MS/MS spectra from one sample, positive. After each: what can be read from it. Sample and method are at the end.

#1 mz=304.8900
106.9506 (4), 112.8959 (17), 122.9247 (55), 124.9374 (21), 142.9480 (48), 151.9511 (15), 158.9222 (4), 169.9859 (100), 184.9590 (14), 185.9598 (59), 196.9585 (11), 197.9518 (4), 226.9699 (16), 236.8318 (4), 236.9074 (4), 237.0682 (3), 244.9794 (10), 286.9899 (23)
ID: Reads as inorganic or metal-containing ion. (p = 0.80). Eluted at 0.2 min.

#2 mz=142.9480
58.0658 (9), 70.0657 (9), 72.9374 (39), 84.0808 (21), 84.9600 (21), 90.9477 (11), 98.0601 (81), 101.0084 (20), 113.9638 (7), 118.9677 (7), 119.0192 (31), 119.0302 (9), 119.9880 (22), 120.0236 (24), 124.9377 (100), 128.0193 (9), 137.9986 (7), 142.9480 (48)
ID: Losses from the precursor: H2O to 124.9377. Eluted at 0.2 min.

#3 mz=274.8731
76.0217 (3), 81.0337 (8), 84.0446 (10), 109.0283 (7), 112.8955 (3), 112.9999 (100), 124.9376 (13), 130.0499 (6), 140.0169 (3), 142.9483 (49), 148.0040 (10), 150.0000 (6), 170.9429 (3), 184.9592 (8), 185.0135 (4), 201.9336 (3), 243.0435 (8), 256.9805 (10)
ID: Reads as inorganic or metal-containing ion. A better scan would help confirm this. (p = 0.78). Eluted at 0.3 min.

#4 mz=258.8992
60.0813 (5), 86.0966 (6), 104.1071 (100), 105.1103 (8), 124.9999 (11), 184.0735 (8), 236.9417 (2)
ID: Not annotated. Eluted at 0.3 min.

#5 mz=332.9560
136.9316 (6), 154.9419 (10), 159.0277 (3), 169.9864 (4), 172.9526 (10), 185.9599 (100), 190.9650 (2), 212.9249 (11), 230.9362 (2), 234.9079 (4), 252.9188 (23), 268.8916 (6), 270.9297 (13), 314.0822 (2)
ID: Reads as inorganic or metal-containing ion. (p = 0.80). Eluted at 0.3 min.

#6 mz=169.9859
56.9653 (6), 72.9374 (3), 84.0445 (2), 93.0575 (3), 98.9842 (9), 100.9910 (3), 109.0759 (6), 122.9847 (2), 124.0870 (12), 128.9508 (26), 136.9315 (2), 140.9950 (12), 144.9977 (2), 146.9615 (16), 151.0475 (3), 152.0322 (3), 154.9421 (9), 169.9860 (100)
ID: Reads as inorganic or metal-containing ion. A better scan would help confirm this. (p = 0.78). Eluted at 0.3 min.

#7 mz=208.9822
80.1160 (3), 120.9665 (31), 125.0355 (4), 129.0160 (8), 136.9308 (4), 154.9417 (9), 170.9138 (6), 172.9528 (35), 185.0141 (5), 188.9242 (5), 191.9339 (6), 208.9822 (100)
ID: The ion is C3H7NaO7P+. Eluted at 0.3 min.

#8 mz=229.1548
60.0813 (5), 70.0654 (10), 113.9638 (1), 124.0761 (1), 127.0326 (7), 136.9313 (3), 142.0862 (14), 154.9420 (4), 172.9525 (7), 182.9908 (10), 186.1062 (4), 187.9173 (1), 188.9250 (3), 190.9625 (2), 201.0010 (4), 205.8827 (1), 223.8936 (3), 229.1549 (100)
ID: The ion is C11H21N2O3+. Eluted at 0.3 min.

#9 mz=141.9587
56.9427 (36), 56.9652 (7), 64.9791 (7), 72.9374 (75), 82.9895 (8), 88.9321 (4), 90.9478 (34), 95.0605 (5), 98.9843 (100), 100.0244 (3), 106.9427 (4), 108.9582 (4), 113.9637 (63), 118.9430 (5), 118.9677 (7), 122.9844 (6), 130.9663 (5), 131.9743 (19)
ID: Reads as inorganic or metal-containing ion. (p = 0.80). Eluted at 0.3 min.

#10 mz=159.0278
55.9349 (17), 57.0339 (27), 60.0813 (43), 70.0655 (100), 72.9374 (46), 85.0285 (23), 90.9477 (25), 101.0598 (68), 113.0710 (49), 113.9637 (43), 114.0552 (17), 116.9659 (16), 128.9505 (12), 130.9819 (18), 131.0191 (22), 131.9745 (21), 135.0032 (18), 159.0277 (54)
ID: Reads as inorganic or metal-containing ion. A better scan would help confirm this. (p = 0.78). Eluted at 0.3 min.

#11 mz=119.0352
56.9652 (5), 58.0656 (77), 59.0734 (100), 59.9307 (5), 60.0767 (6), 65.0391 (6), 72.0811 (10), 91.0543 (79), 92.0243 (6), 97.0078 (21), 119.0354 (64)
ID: The ion is C5H3N4+. Another ion of the same compound would help confirm this. Eluted at 0.4 min.

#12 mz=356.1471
71.0497 (3), 86.0966 (23, C5H12N+), 104.1071 (100, C5H14NO+), 137.0460 (4), 174.7852 (3), 177.0332 (12), 184.0734 (100, C5H15NO4P+ (loss of C8H12O4)), 224.9479 (3), 248.7443 (3), 356.1504 (13, precursor)
ID: Tentatively the lipid LPC 5:1;O (C13H26NO8P, [M+H]+). (p = 0.88). Eluted at 0.4 min.

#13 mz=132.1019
72.9374 (20), 86.0965 (100, C5H12N+ (loss of CH2O2)), 87.0554 (3), 87.0998 (3), 90.0550 (91, C3H8NO2+ (loss of C3H6)), 90.9032 (5), 90.9477 (5), 113.9637 (11), 114.0663 (2)
ID: Likely formula C6H13NO2 ([M+H]+, ion C6H14NO2+). Likely class: Carboxylic acids and derivatives. A better scan would help confirm this. (p = 0.92). Eluted at 0.4 min.
Possible structures for C6H13NO2 [M+H]+ (probability): 2-(propan-2-ylamino)propanoic acid, CC(C)NC(C)C(=O)O: 0.23; Leucine, CC(C)CC(N)C(=O)O: 0.07; other: 0.70

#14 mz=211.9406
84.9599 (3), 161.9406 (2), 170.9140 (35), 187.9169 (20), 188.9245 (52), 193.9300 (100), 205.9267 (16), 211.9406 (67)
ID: Reads as inorganic or metal-containing ion. (p = 0.80). Eluted at 0.4 min.

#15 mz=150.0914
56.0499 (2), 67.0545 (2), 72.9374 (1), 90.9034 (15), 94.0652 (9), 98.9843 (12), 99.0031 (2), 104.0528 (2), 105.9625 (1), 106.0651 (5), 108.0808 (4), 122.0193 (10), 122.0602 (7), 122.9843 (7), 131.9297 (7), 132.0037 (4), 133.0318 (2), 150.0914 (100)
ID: The ion is C9H12NO+. Eluted at 0.4 min.

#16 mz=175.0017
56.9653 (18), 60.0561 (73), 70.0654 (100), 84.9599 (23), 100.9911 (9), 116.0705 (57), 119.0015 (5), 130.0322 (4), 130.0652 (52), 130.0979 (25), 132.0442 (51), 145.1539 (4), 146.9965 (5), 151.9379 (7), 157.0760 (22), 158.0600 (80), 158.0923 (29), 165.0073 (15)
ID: No annotation. Eluted at 0.4 min.

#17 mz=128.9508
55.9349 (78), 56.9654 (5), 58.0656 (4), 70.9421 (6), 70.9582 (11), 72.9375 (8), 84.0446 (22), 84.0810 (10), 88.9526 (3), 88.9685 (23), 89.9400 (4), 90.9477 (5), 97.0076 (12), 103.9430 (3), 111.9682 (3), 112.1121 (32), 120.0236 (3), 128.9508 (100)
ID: Unassigned. Eluted at 0.4 min.

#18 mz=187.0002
67.0641 (3), 71.0128 (3), 83.0858 (4), 88.0214 (26), 98.9842 (100, H4O4P+ (loss of C3H4O3)), 136.8481 (3), 140.9948 (58, C2H6O5P+ (loss of CH2O2))
ID: Likely 3-phosphoglyceric acid, O=C(O)C(O)COP(=O)(O)O (C3H7O7P, [M+H]+). Likely class: Organooxygen compounds. (p = 0.72). Eluted at 0.4 min.
Possible structures for C3H7O7P [M+H]+ (probability): 3-phosphoglyceric acid, O=C(O)C(O)COP(=O)(O)O: 0.72; 2-phosphoglyceric acid, O=C(O)C(CO)OP(=O)(O)O: 0.07; other: 0.21

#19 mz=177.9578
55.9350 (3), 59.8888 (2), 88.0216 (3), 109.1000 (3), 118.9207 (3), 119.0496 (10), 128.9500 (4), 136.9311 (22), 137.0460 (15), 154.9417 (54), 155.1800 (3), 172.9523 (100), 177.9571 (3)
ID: Reads as inorganic or metal-containing ion. (p = 0.80). Eluted at 0.4 min.

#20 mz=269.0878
84.0445 (8, C4H6NO+ (loss of C6H7N3O4)), 136.0621 (15), 137.0460 (100, C5H5N4O+ (loss of C5H8O4)), 240.7673 (6)
ID: Likely formula C10H12N4O5 ([M+H]+, ion C10H13N4O5+). (p = 0.77). Eluted at 0.4 min.
Possible structures for C10H12N4O5 [M+H]+ (probability): Allopurinol riboside, OCC1OC(n2ncc3c(O)ncnc32)C(O)C1O: 0.30; Inosine, O=c1nc[nH]c2c1ncn2C1OC(CO)C(O)C1O: 0.16; other: 0.54

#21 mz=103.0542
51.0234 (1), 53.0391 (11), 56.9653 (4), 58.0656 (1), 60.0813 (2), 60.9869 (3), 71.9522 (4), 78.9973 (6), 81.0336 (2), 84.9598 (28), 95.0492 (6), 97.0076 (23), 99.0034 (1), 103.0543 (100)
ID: The ion is C8H7+. A better scan would help confirm this. Eluted at 0.5 min.

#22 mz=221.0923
54.0007 (2), 56.9655 (3), 84.9599 (15), 90.9764 (3), 130.0652 (13, C9H8N+ (loss of C2H5NO3)), 131.1385 (3), 132.0441 (3), 157.0759 (10, C10H9N2+ (loss of CH2O2 + H2O)), 158.0603 (28, C10H8NO+ (loss of CH5NO2)), 175.0866 (100, C10H11N2O+ (loss of CH2O2)), 176.0900 (5), 197.9525 (21), 221.0914 (15, precursor)
ID: Tentatively Oxindolylalanine, NC(CC1C(=O)Nc2ccccc21)C(=O)O (C11H12N2O3, [M+H]+). (p = 0.65). Eluted at 0.5 min.
Possible structures for C11H12N2O3 [M+H]+ (probability): Oxindolylalanine, NC(CC1C(=O)Nc2ccccc21)C(=O)O: 0.65; O=C(O)C1CC2c3ccccc3NOC2N1: 0.06; other: 0.29

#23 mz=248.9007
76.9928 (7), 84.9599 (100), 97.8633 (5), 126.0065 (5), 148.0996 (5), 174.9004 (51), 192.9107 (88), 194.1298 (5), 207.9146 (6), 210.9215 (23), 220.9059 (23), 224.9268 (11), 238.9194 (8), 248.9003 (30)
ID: Reads as inorganic or metal-containing ion. (p = 0.80). Eluted at 0.6 min.

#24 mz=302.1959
55.0202 (3), 81.0702 (6, C6H9+), 87.0524 (4), 102.0914 (100, C5H12NO+), 123.1171 (31, C9H15+ (loss of C6H13NO5)), 194.1982 (4), 302.1955 (63, precursor)
ID: Tentatively CC1(C)CC(OC(=O)CCC(=O)O)CC(C)(C)N1CCO (C15H27NO5, [M+H]+). (p = 0.64). Eluted at 0.6 min.
Possible structures for C15H27NO5 [M+H]+ (probability): CC1(C)CC(OC(=O)CCC(=O)O)CC(C)(C)N1CCO: 0.64; CC1(C)CC(O)CC(C)(C)N1CCOC(=O)CCC(=O)O: 0.05; CCON1C(C)(C)CC(OC(=O)CCC(=O)O)CC1(C)C: 0.04; CC(O)N1C(C)(C)CC(OC(=O)CCC(=O)O)CC1(C)C: 0.03; other: 0.24

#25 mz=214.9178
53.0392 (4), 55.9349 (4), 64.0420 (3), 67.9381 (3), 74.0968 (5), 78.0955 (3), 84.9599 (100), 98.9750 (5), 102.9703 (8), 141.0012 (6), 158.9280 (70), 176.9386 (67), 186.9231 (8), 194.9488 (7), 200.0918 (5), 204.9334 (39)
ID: Reads as inorganic or metal-containing ion. (p = 0.80). Eluted at 0.6 min.

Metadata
Species: Mus musculus
Mass spectrometer: Q Exactive
Preparation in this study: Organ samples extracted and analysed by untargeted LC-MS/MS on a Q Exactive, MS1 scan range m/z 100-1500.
Sex: female
Material: heart
Project: ABX 3D Mouse Plates 22-28
